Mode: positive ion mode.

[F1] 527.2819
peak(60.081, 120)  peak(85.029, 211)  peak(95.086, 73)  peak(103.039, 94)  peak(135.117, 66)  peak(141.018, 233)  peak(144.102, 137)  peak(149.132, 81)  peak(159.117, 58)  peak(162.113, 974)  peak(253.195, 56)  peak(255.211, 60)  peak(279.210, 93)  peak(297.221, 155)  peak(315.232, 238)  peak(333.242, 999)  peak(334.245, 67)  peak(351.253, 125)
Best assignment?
Ion C27H43O10+, likely [M+H]+ of C27H42O10; structure open. A better scan would help confirm this. It comes off at 3.2 min.
Peak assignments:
- 85.029 = C4H5O2+
- 95.086 = C7H11+
- 103.039 = C4H7O3+
- 135.117 = C10H15+
- 141.018 = C6H5O4+
- 149.132 = C11H17+
- 159.117 = C12H15+
- 253.195 = C19H25+
- 255.211 = C19H27+
- 279.210 = C21H27+
- 297.221 = C21H29O+
- 315.232 = C21H31O2+
- 333.242 = C21H33O3+ (loss of C6H10O7)
- 351.253 = C21H35O4+ (loss of C6H8O6)

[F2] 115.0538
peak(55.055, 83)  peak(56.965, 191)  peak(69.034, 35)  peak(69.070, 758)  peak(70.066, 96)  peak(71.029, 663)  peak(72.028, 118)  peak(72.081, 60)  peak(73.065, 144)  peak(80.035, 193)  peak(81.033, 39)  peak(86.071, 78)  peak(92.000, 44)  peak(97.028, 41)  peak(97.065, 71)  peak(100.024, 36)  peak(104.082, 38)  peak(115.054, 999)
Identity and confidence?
No confident formula. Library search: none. It comes off at 3.0 min.

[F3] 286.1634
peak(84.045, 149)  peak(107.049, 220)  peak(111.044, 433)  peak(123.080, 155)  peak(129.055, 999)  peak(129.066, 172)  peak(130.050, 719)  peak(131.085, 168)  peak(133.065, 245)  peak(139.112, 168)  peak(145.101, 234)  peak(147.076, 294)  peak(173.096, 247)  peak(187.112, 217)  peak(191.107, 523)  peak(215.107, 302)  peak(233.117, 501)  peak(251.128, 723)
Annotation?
Best ion formula, uncertain: C14H24NO5+. A better scan would help confirm this. It comes off at 3.2 min.
Peak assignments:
- 107.049 = C7H7O+ (loss of C7H17NO4)
- 111.044 = C6H7O2+ (loss of C8H17NO3)
- 123.080 = C8H11O+ (loss of C6H13NO4)
- 129.055 = C6H9O3+ (loss of C8H15NO2)
- 131.085 = C10H11+ (loss of C4H13NO5)
- 133.065 = C9H9O+ (loss of C5H15NO4)
- 139.112 = C9H15O+ (loss of C5H9NO4)
- 145.101 = C11H13+ (loss of C3H11NO5)
- 173.096 = C12H13O+ (loss of C2H11NO4)
- 187.112 = C13H15O+ (loss of CH9NO4)
- 191.107 = C12H15O2+ (loss of C2H9NO3)
- 215.107 = C14H15O2+ (loss of H9NO3)
- 233.117 = C14H17O3+ (loss of 2 H2O + NH3)
- 251.128 = C14H19O4+ (loss of H2O + NH3)

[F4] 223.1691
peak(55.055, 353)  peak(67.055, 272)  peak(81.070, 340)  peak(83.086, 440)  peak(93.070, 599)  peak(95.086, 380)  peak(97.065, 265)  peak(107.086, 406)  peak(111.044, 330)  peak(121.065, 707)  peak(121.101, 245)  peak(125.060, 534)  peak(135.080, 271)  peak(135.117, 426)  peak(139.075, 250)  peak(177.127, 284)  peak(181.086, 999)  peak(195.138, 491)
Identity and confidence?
Ion C14H23O2+, likely [M+H]+ of C14H22O2; structure open. It comes off at 3.2 min.
Peak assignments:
- 55.055 = C4H7+ (loss of C10H16O2)
- 67.055 = C5H7+ (loss of C9H16O2)
- 81.070 = C6H9+ (loss of C8H14O2)
- 83.086 = C6H11+ (loss of C8H12O2)
- 93.070 = C7H9+ (loss of C7H14O2)
- 95.086 = C7H11+ (loss of C7H12O2)
- 97.065 = C6H9O+ (loss of C8H14O)
- 107.086 = C8H11+ (loss of C6H12O2)
- 111.044 = C6H7O2+ (loss of C8H16)
- 121.065 = C8H9O+ (loss of C6H14O)
- 121.101 = C9H13+ (loss of C5H10O2)
- 125.060 = C7H9O2+ (loss of C7H14)
- 135.080 = C9H11O+ (loss of C5H12O)
- 135.117 = C10H15+ (loss of C4H8O2)
- 139.075 = C8H11O2+ (loss of C6H12)
- 177.127 = C12H17O+ (loss of C2H6O)
- 195.138 = C12H19O2+ (loss of C2H4)

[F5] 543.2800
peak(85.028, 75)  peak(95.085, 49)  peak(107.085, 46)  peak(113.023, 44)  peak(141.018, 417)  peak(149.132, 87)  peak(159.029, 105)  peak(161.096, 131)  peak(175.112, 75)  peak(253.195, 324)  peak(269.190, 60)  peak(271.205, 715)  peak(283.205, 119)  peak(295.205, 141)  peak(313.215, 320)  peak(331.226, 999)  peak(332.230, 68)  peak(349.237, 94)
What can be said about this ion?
Tentatively Cortolone-3-glucuronide, CC12CC(OC3OC(C(=O)O)C(O)C(O)C3O)CCC1CCC1C2C(=O)CC2(C)C1CCC2(O)C(O)CO or a related isomer (C27H42O11, [M+H]+). It comes off at 3.1 min.
Peak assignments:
- 85.028 = C4H5O2+
- 95.085 = C7H11+
- 107.085 = C8H11+
- 113.023 = C5H5O3+
- 141.018 = C6H5O4+
- 149.132 = C11H17+
- 159.029 = C6H7O5+
- 161.096 = C11H13O+
- 175.112 = C12H15O+
- 253.195 = C19H25+
- 269.190 = C19H25O+
- 271.205 = C19H27O+
- 283.205 = C20H27O+
- 295.205 = C21H27O+
- 313.215 = C21H29O2+
- 331.226 = C21H31O3+
- 349.237 = C21H33O4+ (loss of C6H10O7)
Candidates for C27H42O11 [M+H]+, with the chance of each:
- CC12CCC(OC3OC(C(=O)O)C(O)C(O)C3O)CC1CCC1C2C(=O)CC2(C)C1CCC2(O)C(O)CO, p=16%
- Cortolone-3-glucuronide, CC12CC(OC3OC(C(=O)O)C(O)C(O)C3O)CCC1CCC1C2C(=O)CC2(C)C1CCC2(O)C(O)CO, p=7%
- CC12CCC(O)CC1CCC1C2C(O)CC2(C)C1CCC2(O)C(=O)COC1OC(C(=O)O)C(O)C(O)C1O, p=4%
- none of these, p=73%

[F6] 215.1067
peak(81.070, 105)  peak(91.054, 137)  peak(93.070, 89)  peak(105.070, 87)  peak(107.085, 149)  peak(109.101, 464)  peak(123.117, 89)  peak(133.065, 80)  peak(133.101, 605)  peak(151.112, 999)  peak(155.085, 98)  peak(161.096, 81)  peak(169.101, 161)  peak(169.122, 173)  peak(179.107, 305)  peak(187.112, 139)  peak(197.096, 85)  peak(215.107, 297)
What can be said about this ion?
The ion is C14H15O2+. It comes off at 3.2 min.

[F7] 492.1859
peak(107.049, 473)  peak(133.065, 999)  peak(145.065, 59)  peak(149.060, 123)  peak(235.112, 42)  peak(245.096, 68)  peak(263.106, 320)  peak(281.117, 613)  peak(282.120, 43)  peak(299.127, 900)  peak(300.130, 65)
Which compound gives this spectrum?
Tentatively Enterolactone 3''-glucuronide, O=C1OCC(Cc2cccc(OC3OC(C(=O)O)C(O)C(O)C3O)c2)C1Cc1cccc(O)c1 or a related isomer (C24H26O10, [M+NH4]+). It comes off at 3.0 min.
Peak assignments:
- 107.049 = C7H7O+
- 133.065 = C9H9O+
- 145.065 = C10H9O+
- 149.060 = C9H9O2+
- 235.112 = C17H15O+
- 245.096 = C18H13O+
- 263.106 = C18H15O2+
- 281.117 = C18H17O3+
- 299.127 = C18H19O4+ (loss of C6H11NO6)
Candidates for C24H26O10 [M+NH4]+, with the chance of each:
- Enterolactone 3''-glucuronide, O=C1OCC(Cc2cccc(OC3OC(C(=O)O)C(O)C(O)C3O)c2)C1Cc1cccc(O)c1, p=26%
- Enterolactone 3'-glucuronide, O=C1OCC(Cc2cccc(O)c2)C1Cc1cccc(OC2OC(C(=O)O)C(O)C(O)C2O)c1, p=24%
- none of these, p=50%

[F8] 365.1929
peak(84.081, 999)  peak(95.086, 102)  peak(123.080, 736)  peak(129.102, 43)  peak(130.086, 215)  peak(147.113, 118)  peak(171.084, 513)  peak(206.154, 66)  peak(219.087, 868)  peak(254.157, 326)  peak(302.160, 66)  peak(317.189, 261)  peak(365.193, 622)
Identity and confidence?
Ion C16H33N2O3S2+, likely [M+H]+ of C16H32N2O3S2; structure open. Class: Carboxylic acids and derivatives. It comes off at 3.0 min.
Peak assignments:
- 84.081 = C5H10N+
- 95.086 = C7H11+
- 123.080 = C8H11O+
- 129.102 = C6H13N2O+
- 130.086 = C6H12NO2+
- 147.113 = C6H15N2O2+
- 171.084 = C9H15OS+ (loss of C7H18N2O2S)
- 206.154 = C13H20NO+ (loss of C3H13NO2S2)
- 219.087 = C10H19OS2+ (loss of C6H14N2O2)
- 254.157 = C14H24NOS+ (loss of C2H9NO2S)
- 302.160 = C15H28NOS2+ (loss of CH5NO2)
- 317.189 = C15H29N2O3S+ (loss of CH4S)
- 365.193 = C16H33N2O3S2+ (precursor)
Candidates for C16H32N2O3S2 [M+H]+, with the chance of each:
- CSCCC(CCCCC(=O)NCCCCC(N)C(=O)O)SC (in silico), p=18%
- none of these, p=82%

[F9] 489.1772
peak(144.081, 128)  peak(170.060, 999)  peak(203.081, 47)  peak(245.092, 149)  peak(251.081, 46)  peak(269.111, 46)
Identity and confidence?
Best ion formula, uncertain: C26H25N4O6+. Class: Carboxylic acids and derivatives. It comes off at 3.0 min.
Peak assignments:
- 144.081 = C10H10N+
- 170.060 = C11H8NO+
- 203.081 = C11H11N2O2+
- 245.092 = C13H13N2O3+
- 251.081 = C15H11N2O2+

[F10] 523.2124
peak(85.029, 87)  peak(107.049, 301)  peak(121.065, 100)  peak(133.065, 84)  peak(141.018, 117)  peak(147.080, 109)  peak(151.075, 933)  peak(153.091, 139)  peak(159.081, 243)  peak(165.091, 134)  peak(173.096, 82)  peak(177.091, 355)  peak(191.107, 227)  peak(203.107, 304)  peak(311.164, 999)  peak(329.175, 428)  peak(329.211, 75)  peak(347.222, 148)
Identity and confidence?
By mass alone: 85.029 C4H5O2+. Candidate ion formulas, none certain: C33H31O6+, score 0.40. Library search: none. It comes off at 3.2 min.

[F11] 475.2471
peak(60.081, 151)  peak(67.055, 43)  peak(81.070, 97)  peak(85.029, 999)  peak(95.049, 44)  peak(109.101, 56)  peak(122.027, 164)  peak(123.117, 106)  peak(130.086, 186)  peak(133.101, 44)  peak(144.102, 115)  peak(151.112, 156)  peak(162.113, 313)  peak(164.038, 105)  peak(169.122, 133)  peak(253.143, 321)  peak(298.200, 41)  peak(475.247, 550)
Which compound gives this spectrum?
Ion C22H39N2O7S+, likely [M+H]+ of C22H38N2O7S; structure open. It comes off at 3.2 min.
Peak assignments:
- 60.081 = C3H10N+
- 67.055 = C5H7+
- 81.070 = C6H9+
- 85.029 = C4H5O2+
- 95.049 = C6H7O+
- 109.101 = C8H13+
- 122.027 = C3H8NO2S+
- 123.117 = C9H15+
- 130.086 = C6H12NO2+
- 133.101 = C10H13+
- 144.102 = C7H14NO2+
- 151.112 = C10H15O+
- 162.113 = C7H16NO3+
- 164.038 = C5H10NO3S+
- 169.122 = C10H17O2+
- 253.143 = C14H21O4+
- 298.200 = C16H28NO4+ (loss of C6H11NO3S)
- 475.247 = C22H39N2O7S+ (precursor)
Candidates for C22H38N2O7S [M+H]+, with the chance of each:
- CCCCCC=CC(CC(=O)OC(CC(=O)[O-])C[N+](C)(C)C)SCC(NC(C)=O)C(=O)O (in silico), p=15%
- none of these, p=85%

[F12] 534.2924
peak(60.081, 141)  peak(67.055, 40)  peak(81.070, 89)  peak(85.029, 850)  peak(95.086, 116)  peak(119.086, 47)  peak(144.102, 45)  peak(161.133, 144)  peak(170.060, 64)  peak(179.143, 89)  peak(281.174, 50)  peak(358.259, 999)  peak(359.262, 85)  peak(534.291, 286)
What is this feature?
Ion C25H44NO11+, likely [M+H]+ of C25H43NO11; structure open. Class: Fatty Acyls. It comes off at 3.0 min.
Peak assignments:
- 60.081 = C3H10N+
- 67.055 = C5H7+
- 81.070 = C6H9+
- 85.029 = C4H5O2+
- 95.086 = C7H11+
- 119.086 = C9H11+
- 144.102 = C7H14NO2+
- 161.133 = C12H17+
- 170.060 = C11H8NO+
- 179.143 = C12H19O+
- 281.174 = C16H25O4+
- 358.259 = C19H36NO5+ (loss of C6H8O6)
- 534.291 = C25H44NO11+ (precursor)

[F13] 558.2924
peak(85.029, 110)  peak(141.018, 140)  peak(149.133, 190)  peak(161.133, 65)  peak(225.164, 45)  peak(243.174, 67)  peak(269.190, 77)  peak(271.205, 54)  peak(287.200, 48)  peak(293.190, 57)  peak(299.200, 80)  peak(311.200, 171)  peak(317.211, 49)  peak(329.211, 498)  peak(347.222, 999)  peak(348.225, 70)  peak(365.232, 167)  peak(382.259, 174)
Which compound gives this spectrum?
Tentatively CC12CCC(OC3OC(C(=O)O)C(O)C(O)C3O)CC1CCC1C2C(=O)CC2(C)C1CCC2(O)C(=O)CO or a related isomer (C27H40O11, [M+NH4]+). Class: Steroids and steroid derivatives. It comes off at 3.1 min.
Peak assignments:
- 85.029 = C4H5O2+
- 141.018 = C6H5O4+
- 149.133 = C11H17+
- 161.133 = C12H17+
- 225.164 = C17H21+
- 243.174 = C17H23O+
- 269.190 = C19H25O+
- 271.205 = C19H27O+
- 287.200 = C19H27O2+
- 293.190 = C21H25O+
- 299.200 = C20H27O2+
- 317.211 = C20H29O3+
- 329.211 = C21H29O3+
- 347.222 = C21H31O4+
- 365.232 = C21H33O5+ (loss of C6H11NO6)
- 382.259 = C21H36NO5+ (loss of C6H8O6)
Candidates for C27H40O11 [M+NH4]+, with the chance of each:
- CC12CCC(OC3OC(C(=O)O)C(O)C(O)C3O)CC1CCC1C2C(=O)CC2(C)C1CCC2(O)C(=O)CO, p=27%
- CC12CCC(O)CC1CCC1C2C(=O)CC2(C)C1CCC2(O)C(=O)COC1OC(C(=O)O)C(O)C(O)C1O, p=8%
- Tetrahydroaldosterone-3-glucuronide, CC12CCC(OC3OC(C(=O)O)C(O)C(O)C3O)CC1CCC1C2C2CC3(C(O)O2)C(C(=O)CO)CCC13, p=5%
- none of these, p=60%

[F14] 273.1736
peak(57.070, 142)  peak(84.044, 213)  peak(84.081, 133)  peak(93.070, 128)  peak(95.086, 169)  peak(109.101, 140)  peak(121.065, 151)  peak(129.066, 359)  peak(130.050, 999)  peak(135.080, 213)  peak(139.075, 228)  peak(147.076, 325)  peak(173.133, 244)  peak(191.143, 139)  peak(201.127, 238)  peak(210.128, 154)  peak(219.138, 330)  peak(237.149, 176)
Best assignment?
By mass alone: 109.101 C8H13+, 95.086 C7H11+, 93.070 C7H9+, 84.081 C5H10N+, 84.044 C4H6NO+, 57.070 C4H9+. No confident formula. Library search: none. It comes off at 3.1 min.

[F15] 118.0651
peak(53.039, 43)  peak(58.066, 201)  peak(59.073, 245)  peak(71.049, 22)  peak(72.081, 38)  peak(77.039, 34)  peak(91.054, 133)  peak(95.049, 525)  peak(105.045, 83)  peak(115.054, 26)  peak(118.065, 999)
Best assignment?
The ion is C8H8N+. It comes off at 3.1 min.

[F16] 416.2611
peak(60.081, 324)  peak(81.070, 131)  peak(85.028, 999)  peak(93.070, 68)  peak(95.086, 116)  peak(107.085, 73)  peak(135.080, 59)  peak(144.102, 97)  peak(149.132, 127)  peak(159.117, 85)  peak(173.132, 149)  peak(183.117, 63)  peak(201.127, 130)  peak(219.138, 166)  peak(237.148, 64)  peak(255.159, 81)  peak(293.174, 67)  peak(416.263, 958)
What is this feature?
Ion C21H38NO7+, likely [M+H]+ of C21H37NO7; structure open. Class: Fatty Acyls. It comes off at 3.0 min.
Peak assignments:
- 60.081 = C3H10N+
- 81.070 = C6H9+
- 85.028 = C4H5O2+
- 93.070 = C7H9+
- 95.086 = C7H11+
- 107.085 = C8H11+
- 135.080 = C9H11O+
- 144.102 = C7H14NO2+
- 149.132 = C11H17+
- 159.117 = C12H15+
- 173.132 = C13H17+
- 183.117 = C14H15+
- 201.127 = C14H17O+
- 219.138 = C14H19O2+ (loss of C7H19NO5)
- 237.148 = C14H21O3+ (loss of C7H17NO4)
- 255.159 = C14H23O4+ (loss of C7H15NO3)
- 416.263 = C21H38NO7+ (precursor)

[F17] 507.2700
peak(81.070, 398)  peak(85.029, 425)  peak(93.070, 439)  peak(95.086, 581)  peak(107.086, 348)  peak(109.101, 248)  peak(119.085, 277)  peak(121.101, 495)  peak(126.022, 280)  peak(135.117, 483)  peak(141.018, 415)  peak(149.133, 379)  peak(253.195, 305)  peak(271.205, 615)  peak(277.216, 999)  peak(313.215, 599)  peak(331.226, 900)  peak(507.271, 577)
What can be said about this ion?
By mass alone: 149.133 C11H17+, 135.117 C10H15+, 121.101 C9H13+, 119.085 C9H11+, 109.101 C8H13+, 107.086 C8H11+, 95.086 C7H11+, 93.070 C7H9+, 85.029 C4H5O2+, 81.070 C6H9+. Candidate ion formulas, none certain: C26H39N2O8+, score 0.46. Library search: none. It comes off at 3.1 min.

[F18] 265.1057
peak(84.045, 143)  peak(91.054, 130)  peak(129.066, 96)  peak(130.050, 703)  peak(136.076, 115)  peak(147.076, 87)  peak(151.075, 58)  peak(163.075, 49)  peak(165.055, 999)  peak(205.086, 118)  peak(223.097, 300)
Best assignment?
The ion is C14H17O5+. A better scan would help confirm this. It comes off at 3.1 min.
Peak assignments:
- 91.054 = C7H7+ (loss of C7H10O5)
- 151.075 = C9H11O2+ (loss of C5H6O3)
- 163.075 = C10H11O2+ (loss of C4H6O3)
- 165.055 = C9H9O3+ (loss of C5H8O2)
- 205.086 = C12H13O3+ (loss of C2H4O2)
- 223.097 = C12H15O4+ (loss of C2H2O)

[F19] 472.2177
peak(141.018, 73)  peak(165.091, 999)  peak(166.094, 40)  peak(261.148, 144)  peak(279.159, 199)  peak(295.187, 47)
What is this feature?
Likely alpha-CEHC glucuronide, Cc1c(C)c2c(c(C)c1OC1OC(C(=O)O)C(O)C(O)C1O)CCC(C)(CCC(=O)O)O2 or a close isomer (C22H30O10, [M+NH4]+). Class: Organooxygen compounds. It comes off at 3.1 min.
Peak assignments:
- 141.018 = C6H5O4+
- 165.091 = C10H13O2+
- 261.148 = C16H21O3+
- 279.159 = C16H23O4+ (loss of C6H11NO6)
Candidates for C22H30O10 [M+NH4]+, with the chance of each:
- alpha-CEHC glucuronide, Cc1c(C)c2c(c(C)c1OC1OC(C(=O)O)C(O)C(O)C1O)CCC(C)(CCC(=O)O)O2, p=36%
- none of these, p=64%

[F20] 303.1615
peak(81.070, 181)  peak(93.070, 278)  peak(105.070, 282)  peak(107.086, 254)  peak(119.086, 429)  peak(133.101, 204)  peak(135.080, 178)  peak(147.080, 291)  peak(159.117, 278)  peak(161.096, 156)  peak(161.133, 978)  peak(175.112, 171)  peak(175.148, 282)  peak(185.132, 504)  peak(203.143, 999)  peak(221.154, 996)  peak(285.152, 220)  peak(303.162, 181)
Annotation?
Precursor loses H2O to 285.152. Candidate ion formulas, none certain: C15H27O4S+, score 0.80. Top candidate: [M+H]+ of C15H26O4S. If C15H27O4S+: fragment formulas: 285.152 C15H25O3S+, 221.154 C14H21O2+, 203.143 C14H19O+, 185.132 C14H17+, 175.148 C13H19+, 175.112 C12H15O+, 161.133 C12H17+, 161.096 C11H13O+, 159.117 C12H15+, 147.080 C10H11O+, 135.080 C9H11O+, 133.101 C10H13+, 119.086 C9H11+, 107.086 C8H11+, 105.070 C8H9+, 93.070 C7H9+, 81.070 C6H9+. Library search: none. It comes off at 3.0 min.

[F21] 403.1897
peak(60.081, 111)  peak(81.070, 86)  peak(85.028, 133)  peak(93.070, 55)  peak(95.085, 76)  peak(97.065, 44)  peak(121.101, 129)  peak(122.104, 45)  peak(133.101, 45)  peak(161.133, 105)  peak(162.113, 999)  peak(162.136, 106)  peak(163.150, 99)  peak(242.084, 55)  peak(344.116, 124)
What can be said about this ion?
Precursor loses C3H9N to 344.116. By mass alone: 161.133 C12H17+, 121.101 C9H13+, 95.085 C7H11+, 93.070 C7H9+, 85.028 C4H5O2+, 81.070 C6H9+, 60.081 C3H10N+. Candidate ion formulas, none certain: C18H31N2O6S+, score 0.18. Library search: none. It comes off at 3.1 min.

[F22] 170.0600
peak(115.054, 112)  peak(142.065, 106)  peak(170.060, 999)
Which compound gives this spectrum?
The ion is C11H8NO+. It comes off at 3.0 min.
Peak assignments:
- 115.054 = C9H7+ (loss of C2HNO)
- 142.065 = C10H8N+ (loss of CO)
- 170.060 = C11H8NO+ (precursor)
Candidates, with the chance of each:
- 3-amino-2-naphthoic acid, Nc1cc2ccccc2cc1C(=O)O as [M+H-H2O]+, p=13%
- Indoleacrylic acid, O=C(O)C=Cc1c[nH]c2ccccc12 as [M+H-H2O]+, p=4%
- pyrrolo[1,2-a]indol-4-one, O=C1c2ccccc2-n2cccc21 as [M+H]+, p=4%
- 2H-indeno[1,2-c]pyrrol-4-one, O=C1c2ccccc2-c2c[nH]cc21 as [M+H]+, p=3%
- 1H-indeno[1,2-b]pyrrol-4-one, O=C1c2ccccc2-c2[nH]ccc21 as [M+H]+, p=3%
- none of these, p=73%

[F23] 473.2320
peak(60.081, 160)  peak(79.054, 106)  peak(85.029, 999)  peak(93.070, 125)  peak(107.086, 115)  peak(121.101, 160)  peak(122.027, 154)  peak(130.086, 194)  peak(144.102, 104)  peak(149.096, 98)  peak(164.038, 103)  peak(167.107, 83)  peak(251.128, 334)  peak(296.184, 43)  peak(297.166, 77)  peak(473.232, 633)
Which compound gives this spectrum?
Best ion formula, uncertain: C22H37N2O7S+. It comes off at 3.0 min.
Peak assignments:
- 60.081 = C3H10N+
- 79.054 = C6H7+
- 85.029 = C4H5O2+
- 93.070 = C7H9+
- 107.086 = C8H11+
- 121.101 = C9H13+
- 122.027 = C3H8NO2S+
- 130.086 = C6H12NO2+
- 144.102 = C7H14NO2+
- 149.096 = C10H13O+
- 164.038 = C5H10NO3S+
- 167.107 = C10H15O2+
- 251.128 = C14H19O4+
- 296.184 = C16H26NO4+ (loss of C6H11NO3S)
- 473.232 = C22H37N2O7S+ (precursor)
Candidates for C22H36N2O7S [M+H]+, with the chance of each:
- CCC=CCC=CC(CC(=O)OC(CC(=O)[O-])C[N+](C)(C)C)SCC(NC(C)=O)C(=O)O (in silico), p=13%
- none of these, p=87%

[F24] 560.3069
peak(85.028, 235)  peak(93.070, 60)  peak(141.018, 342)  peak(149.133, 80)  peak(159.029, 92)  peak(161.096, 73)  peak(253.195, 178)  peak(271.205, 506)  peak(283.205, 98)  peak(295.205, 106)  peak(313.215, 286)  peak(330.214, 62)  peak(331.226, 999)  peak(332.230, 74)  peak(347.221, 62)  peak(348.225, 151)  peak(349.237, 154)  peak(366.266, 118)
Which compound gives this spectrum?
Tentatively Cortolone-3-glucuronide, CC12CC(OC3OC(C(=O)O)C(O)C(O)C3O)CCC1CCC1C2C(=O)CC2(C)C1CCC2(O)C(O)CO or a related isomer (C27H42O11, [M+NH4]+). Class: Steroids and steroid derivatives. It comes off at 3.1 min.
Peak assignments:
- 85.028 = C4H5O2+
- 93.070 = C7H9+
- 141.018 = C6H5O4+
- 149.133 = C11H17+
- 159.029 = C6H7O5+
- 161.096 = C11H13O+
- 253.195 = C19H25+
- 271.205 = C19H27O+
- 283.205 = C20H27O+
- 295.205 = C21H27O+
- 331.226 = C21H31O3+
- 347.221 = C21H31O4+
- 349.237 = C21H33O4+
- 366.266 = C21H36NO4+ (loss of C6H10O7)
Candidates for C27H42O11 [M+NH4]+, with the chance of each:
- Cortolone-3-glucuronide, CC12CC(OC3OC(C(=O)O)C(O)C(O)C3O)CCC1CCC1C2C(=O)CC2(C)C1CCC2(O)C(O)CO, p=44%
- CC12CCC(OC3OC(C(=O)O)C(O)C(O)C3O)CC1CCC1C2C(=O)CC2(C)C1CCC2(O)C(O)CO, p=18%
- none of these, p=38%

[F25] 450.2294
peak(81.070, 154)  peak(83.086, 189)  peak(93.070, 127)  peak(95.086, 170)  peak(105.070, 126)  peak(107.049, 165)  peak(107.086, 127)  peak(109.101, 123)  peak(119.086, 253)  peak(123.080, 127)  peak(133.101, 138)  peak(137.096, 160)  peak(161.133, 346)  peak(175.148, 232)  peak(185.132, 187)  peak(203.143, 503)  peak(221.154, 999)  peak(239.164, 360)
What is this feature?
By mass alone: 161.133 C12H17+, 133.101 C10H13+, 119.086 C9H11+, 109.101 C8H13+, 107.086 C8H11+, 105.070 C8H9+, 95.086 C7H11+, 93.070 C7H9+, 83.086 C6H11+, 81.070 C6H9+. Candidate ion formulas, none certain: C27H32NO5+, score 0.16. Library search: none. It comes off at 3.1 min.

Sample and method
Organism or sample type: Homo sapiens
Acquired on: Q Exactive
Extract: methanol
Clinical group: healthy
Material: urine
Method: C18 positive ESI, Q Exactive
Study: Amerindians UrbanizationGradient
